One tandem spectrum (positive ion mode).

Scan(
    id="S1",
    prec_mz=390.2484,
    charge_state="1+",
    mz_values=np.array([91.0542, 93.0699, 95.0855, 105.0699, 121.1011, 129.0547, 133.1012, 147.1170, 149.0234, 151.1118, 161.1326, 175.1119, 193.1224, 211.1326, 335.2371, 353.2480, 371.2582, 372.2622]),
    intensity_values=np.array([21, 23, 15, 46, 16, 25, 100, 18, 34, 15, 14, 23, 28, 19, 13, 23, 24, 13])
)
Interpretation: Ion C19H36NO7+, likely [M+NH4]+ of C19H32O7; structure open. (p = 0.87). Eluted at 294 s.
Peaks:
  m/z 91.0542 C7H7+
  m/z 93.0699 C7H9+
  m/z 95.0855 C7H11+
  m/z 105.0699 C8H9+
  m/z 121.1011 C9H13+
  m/z 129.0547 C6H9O3+
  m/z 147.1170 C11H15+
  m/z 149.0234 C8H5O3+
  m/z 151.1118 C10H15O+
  m/z 161.1326 C12H17+
  m/z 175.1119 C12H15O+
  m/z 193.1224 C12H17O2+ (C7H19NO5 lost)
  m/z 211.1326 C12H19O3+ (C7H17NO4 lost)

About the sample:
Species: Homo sapiens
Mass spectrometer: Q Exactive
Study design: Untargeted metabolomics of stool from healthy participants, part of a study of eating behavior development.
Clinical group: healthy
Material: stool
Extract: ethanol-water (9:1)
Method: C18 RP-UHPLC, Q Exactive, positive mode
Dataset: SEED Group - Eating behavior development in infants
